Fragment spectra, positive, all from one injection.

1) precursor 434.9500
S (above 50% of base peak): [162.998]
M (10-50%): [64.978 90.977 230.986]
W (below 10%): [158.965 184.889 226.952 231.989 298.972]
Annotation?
Reads as inorganic or metal-containing ion. Estimated probability 0.80. RT 7.1 min.

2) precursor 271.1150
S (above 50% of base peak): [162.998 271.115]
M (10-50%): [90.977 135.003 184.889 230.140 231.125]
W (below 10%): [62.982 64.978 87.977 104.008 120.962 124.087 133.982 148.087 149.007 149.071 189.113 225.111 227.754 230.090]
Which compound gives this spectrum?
Tentative composition C11H20NaO6+. Another ion of the same compound would help confirm this. Some main peaks are unassigned, so the spectrum may be mixed. RT 7.0 min.

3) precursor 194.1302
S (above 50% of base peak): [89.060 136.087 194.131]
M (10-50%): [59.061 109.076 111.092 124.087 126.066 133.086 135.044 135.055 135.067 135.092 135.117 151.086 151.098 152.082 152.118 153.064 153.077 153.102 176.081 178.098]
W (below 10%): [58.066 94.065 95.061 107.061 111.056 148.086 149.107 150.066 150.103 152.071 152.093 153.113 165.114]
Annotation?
Mass differences fit C3H6 to 152.082. No formula scored well. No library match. RT 7.0 min.

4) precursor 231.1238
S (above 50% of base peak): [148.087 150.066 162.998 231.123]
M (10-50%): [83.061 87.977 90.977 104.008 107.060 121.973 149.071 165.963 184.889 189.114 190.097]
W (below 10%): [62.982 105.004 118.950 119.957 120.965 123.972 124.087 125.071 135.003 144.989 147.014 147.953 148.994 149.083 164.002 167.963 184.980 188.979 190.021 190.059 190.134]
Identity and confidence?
Tentative composition C12H15N4O+. The call may need more than this one scan. RT 7.0 min.

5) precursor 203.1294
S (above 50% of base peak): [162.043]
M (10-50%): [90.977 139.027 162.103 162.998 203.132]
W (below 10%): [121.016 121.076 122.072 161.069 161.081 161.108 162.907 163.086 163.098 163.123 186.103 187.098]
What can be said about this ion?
Tentative composition C11H15N4+. The call may need more than this one scan. Some main peaks are unassigned, so the spectrum may be mixed. RT 7.0 min.

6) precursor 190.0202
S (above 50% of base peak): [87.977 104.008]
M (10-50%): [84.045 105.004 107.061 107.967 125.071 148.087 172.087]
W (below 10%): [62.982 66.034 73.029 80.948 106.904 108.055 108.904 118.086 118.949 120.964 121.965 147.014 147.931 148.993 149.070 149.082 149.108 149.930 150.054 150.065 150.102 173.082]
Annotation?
No formula scored well. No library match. RT 7.1 min.

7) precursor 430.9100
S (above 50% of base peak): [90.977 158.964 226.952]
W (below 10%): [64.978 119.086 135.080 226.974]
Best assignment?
Reads as inorganic or metal-containing ion. Estimated probability 0.80. RT 7.0 min.

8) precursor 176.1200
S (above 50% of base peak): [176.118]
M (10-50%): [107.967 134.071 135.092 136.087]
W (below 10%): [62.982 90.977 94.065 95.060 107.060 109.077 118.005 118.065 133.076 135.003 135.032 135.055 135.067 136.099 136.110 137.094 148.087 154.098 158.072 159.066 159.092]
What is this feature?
Tentative composition C10H14N3+. RT 7.0 min.

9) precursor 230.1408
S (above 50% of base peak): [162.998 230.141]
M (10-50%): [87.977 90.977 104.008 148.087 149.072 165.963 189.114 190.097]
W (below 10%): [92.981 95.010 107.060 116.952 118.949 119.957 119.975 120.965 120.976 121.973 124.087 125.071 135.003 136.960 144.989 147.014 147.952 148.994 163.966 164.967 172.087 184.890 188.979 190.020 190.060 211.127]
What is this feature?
Tentative composition C12H16N5+. A better scan would help confirm this. Some main peaks are unassigned, so the spectrum may be mixed. RT 7.0 min.

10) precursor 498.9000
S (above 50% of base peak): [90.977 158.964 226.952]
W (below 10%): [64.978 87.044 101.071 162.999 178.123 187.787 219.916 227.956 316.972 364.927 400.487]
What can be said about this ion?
Probably not a sample metabolite as such: salt cluster ion, C7H3O10F6Na6+. Estimated probability 0.96. RT 7.0 min.

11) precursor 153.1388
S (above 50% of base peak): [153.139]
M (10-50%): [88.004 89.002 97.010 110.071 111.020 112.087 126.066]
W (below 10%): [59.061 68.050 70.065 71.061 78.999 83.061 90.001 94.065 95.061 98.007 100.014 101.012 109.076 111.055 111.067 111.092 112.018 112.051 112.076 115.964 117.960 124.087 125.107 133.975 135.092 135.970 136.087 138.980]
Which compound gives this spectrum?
Tentative composition C9H17N2+. A better scan would help confirm this. RT 7.1 min.

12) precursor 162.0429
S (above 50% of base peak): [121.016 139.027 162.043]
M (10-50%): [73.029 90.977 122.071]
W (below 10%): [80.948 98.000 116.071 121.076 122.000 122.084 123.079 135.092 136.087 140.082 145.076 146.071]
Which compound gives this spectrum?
No formula scored well. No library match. RT 7.0 min.

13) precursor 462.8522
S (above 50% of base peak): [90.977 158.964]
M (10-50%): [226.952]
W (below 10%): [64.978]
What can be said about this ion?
Probably not a sample metabolite as such: salt cluster ion, C4H8O10Cl2Na6K+. Estimated probability 0.87. RT 7.0 min.

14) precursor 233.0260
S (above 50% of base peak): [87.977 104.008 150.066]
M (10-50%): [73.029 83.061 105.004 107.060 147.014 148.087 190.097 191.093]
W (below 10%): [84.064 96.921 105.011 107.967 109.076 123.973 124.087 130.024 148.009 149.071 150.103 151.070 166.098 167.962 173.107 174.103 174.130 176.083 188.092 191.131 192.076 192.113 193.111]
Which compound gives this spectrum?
No formula scored well. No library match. RT 7.1 min.

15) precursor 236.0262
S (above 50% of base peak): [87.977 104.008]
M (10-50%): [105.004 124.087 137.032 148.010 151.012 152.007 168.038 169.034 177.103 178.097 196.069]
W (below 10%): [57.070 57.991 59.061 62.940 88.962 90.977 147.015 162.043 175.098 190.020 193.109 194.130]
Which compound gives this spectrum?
No formula scored well. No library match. RT 7.1 min.

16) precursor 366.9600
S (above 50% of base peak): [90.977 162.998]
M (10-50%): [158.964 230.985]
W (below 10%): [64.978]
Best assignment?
Reads as inorganic or metal-containing ion. Estimated probability 0.80. RT 7.0 min.

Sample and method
Instrument: Q Exactive
Sample: run type: standard; material: sulfa drug standard mix (sulfamethazine, sulfamethizole, sulfachloropyridazine, amitriptyline, coumarin 314)
Study: ONR RatStudy
